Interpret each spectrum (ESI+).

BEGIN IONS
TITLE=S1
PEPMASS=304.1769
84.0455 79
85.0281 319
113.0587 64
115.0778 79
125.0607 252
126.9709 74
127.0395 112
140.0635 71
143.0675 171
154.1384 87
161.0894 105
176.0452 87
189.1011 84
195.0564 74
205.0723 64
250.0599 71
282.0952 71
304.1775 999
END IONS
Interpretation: Ion formula C14H26NO6+; adduct and structure open. This scan alone may not settle the call. Elutes at 2.7 min.

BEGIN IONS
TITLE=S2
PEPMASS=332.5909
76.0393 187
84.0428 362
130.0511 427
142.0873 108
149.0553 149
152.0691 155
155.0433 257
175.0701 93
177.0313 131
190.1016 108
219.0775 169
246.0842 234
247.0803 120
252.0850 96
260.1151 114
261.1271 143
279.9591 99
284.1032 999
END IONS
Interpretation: Small ions: 76.0393 C2H6NO2+. Elutes at 2.7 min.

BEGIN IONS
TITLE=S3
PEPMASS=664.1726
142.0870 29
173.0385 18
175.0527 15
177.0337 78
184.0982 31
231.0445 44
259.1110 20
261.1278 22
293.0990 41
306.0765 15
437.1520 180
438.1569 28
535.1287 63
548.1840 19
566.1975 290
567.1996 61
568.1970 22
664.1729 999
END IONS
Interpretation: Losses from the precursor: H3PO4 to 566.1975, C5H7NO3 to 535.1287. Small ions: 142.0870 C7H12NO2+. Elutes at 2.7 min.

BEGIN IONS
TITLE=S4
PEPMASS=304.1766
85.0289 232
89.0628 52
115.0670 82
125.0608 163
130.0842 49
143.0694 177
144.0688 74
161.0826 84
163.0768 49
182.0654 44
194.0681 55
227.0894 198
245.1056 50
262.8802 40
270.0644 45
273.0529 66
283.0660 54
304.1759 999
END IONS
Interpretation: A weak lead: CAR 7:1;O2, C14H25NO6, [M+H]+. Elutes at 2.7 min.

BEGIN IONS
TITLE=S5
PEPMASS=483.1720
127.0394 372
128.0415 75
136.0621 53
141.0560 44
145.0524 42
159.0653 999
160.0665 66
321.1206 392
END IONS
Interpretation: Losses from the precursor: C12H20O10 to 159.0653. Small ions: 127.0394 C6H7O3+. Elutes at 2.7 min.

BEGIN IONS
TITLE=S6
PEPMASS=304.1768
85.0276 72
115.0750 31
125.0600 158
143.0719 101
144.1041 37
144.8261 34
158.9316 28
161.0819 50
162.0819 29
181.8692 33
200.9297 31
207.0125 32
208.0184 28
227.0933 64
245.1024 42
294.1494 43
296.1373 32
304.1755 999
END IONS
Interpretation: Ion formula C14H26NO6+; adduct and structure open. Elutes at 2.8 min.

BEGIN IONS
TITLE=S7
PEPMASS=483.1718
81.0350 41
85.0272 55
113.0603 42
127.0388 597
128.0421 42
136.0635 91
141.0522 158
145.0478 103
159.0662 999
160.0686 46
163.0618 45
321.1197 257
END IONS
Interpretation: Losses from the precursor: C6H10O5 to 321.1197, C12H20O10 to 159.0662. Elutes at 2.8 min.

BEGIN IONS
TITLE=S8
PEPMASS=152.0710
80.0598 83
106.0668 86
108.0455 408 C6H6NO+ (loss of C2H4O)
109.0448 56
129.1567 56
134.0599 124 C8H8NO+ (loss of H2O)
139.0448 89
149.0520 103
152.0709 999 C8H10NO2+ precursor
END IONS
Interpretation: Likely formula C8H9NO2 ([M+H]+, ion C8H10NO2+). Elutes at 2.8 min.
Chance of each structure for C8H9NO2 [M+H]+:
- 9% 2-methyl-2,3-dihydrofuro[3,2-b]pyridin-3-ol, CC1Oc2cccnc2C1O
- 4% 3,4-dihydro-2H-pyrano[3,2-c]pyridin-3-ol, OC1COc2ccncc2C1
- 87% not listed

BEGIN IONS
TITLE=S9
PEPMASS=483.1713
127.0397 583 C6H7O3+
128.0409 45
141.0552 77 C7H9O3+
145.0493 106 C6H9O4+
159.0655 999 C7H11O4+
160.0726 65
321.1210 316
END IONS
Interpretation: Likely formula C19H30O14 ([M+H]+, ion C19H31O14+). Elutes at 2.8 min.

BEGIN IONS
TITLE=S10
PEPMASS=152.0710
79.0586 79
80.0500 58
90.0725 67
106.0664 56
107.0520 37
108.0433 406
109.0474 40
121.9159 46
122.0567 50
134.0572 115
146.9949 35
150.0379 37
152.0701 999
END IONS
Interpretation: Ion formula C8H10NO2+; adduct and structure open. This scan alone may not settle the call. Elutes at 2.8 min.

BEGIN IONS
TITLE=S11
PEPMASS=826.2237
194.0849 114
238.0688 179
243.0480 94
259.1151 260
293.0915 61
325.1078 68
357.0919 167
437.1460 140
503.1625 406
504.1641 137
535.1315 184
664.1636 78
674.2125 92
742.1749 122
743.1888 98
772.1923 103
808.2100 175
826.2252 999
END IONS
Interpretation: Losses from the precursor: H2O to 808.2100, 3 H2O to 772.1923. Elutes at 2.8 min.

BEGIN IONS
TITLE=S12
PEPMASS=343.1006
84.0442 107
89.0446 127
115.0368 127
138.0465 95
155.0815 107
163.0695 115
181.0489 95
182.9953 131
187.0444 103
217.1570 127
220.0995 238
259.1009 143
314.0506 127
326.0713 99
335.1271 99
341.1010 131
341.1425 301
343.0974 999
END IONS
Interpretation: Small ions: 84.0442 C4H6NO+. Possible markers: 84.0442 (glutamate or glutamine fragment). Elutes at 3.0 min.

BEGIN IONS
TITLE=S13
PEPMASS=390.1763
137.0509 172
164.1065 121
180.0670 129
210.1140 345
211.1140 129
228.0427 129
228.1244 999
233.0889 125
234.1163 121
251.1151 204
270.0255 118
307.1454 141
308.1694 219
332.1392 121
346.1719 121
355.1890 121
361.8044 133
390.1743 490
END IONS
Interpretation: Ion formula probably C17H28NO9+. Elutes at 3.1 min.

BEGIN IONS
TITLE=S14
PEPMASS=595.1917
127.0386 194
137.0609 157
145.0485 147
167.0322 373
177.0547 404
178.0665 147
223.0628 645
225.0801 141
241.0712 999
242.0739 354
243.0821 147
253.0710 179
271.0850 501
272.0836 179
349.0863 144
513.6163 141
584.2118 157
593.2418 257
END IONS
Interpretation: Losses from the precursor: C12H20O10 to 271.0850. Elutes at 3.1 min.

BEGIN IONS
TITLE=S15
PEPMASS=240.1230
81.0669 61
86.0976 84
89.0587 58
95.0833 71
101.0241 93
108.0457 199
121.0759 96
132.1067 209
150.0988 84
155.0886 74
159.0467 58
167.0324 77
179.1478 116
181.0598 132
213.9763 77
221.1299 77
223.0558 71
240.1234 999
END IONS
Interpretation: Small ions: 121.0759 C7H9N2+, 101.0241 C4H5O3+. Elutes at 3.1 min.

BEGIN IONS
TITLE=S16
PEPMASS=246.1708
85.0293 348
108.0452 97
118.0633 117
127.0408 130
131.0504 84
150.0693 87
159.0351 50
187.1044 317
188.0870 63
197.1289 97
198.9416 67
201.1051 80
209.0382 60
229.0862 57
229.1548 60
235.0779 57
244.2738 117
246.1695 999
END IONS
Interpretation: Ion formula probably C12H24NO4+. Elutes at 3.2 min.

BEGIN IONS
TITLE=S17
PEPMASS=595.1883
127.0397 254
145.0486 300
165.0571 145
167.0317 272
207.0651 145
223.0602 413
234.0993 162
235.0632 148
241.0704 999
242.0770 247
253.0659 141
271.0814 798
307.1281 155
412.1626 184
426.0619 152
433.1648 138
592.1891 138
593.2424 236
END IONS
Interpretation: Losses from the precursor: C12H20O10 to 271.0814. Small ions: 127.0397 C6H7O3+. Elutes at 3.2 min.

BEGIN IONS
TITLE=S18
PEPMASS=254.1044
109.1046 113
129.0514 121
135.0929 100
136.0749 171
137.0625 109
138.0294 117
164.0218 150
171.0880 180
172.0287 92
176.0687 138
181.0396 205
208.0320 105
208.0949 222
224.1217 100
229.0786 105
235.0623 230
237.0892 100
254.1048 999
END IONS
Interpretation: Unknown. Elutes at 3.2 min.

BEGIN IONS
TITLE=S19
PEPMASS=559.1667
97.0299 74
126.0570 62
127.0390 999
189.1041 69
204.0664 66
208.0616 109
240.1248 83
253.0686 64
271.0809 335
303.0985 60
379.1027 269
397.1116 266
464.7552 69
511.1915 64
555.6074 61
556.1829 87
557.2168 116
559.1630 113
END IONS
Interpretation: Losses from the precursor: C6H10O5 to 397.1116, C6H12O6 to 379.1027. Elutes at 3.2 min.

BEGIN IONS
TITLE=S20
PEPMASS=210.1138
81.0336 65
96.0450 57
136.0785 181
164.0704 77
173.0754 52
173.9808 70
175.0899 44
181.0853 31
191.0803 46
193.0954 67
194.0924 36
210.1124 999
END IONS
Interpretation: Ion formula probably C11H16NO3+. This scan alone may not settle the call. Elutes at 3.2 min.

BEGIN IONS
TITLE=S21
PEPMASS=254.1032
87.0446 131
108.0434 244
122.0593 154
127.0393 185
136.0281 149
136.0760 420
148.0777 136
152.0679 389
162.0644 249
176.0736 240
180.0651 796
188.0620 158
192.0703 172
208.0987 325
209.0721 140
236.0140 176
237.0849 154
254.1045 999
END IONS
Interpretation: Ranked ion formulas (unconfirmed): C12H16NO5+ (score 0.39, explains 32%). Small ions: 136.0760 C8H10NO+, 127.0393 C6H7O3+, 87.0446 C4H7O2+. Possible markers: 136.0760 (tyrosine immonium). Elutes at 3.2 min.

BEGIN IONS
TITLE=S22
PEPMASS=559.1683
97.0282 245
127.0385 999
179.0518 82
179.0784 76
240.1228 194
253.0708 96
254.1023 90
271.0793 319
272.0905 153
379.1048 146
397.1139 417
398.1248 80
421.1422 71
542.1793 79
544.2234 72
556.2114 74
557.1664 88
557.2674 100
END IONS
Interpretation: Losses from the precursor: C6H10O5 to 397.1139, C6H12O6 to 379.1048. Elutes at 3.3 min.

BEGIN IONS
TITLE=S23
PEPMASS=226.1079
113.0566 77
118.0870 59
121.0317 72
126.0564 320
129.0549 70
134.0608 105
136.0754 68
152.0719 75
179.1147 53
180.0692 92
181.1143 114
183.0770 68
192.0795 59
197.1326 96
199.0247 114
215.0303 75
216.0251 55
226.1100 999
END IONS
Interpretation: Small ions: 129.0549 C6H9O3+, 118.0870 C5H12NO2+. Elutes at 3.3 min.

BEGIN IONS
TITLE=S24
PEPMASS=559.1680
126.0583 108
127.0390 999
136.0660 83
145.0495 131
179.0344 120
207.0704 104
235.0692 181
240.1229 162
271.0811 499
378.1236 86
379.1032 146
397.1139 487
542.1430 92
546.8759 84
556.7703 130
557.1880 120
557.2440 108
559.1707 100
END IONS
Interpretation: Losses from the precursor: C6H10O5 to 397.1139, C6H12O6 to 379.1032. Elutes at 3.3 min.

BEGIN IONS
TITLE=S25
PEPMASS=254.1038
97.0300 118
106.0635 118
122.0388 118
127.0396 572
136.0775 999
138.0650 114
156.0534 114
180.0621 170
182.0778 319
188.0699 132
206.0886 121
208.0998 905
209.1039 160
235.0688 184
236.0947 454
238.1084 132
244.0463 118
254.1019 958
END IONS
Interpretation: Ion formula probably C12H16NO5+. Elutes at 3.3 min.

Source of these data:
Species: Mus musculus
Acquired on: Bruker impact HD (Q-TOF)
Preparation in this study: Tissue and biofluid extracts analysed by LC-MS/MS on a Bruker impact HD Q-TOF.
Material: maternal liver
Time: embryonic day 17.5
Treatment: saline (vehicle control)
Project: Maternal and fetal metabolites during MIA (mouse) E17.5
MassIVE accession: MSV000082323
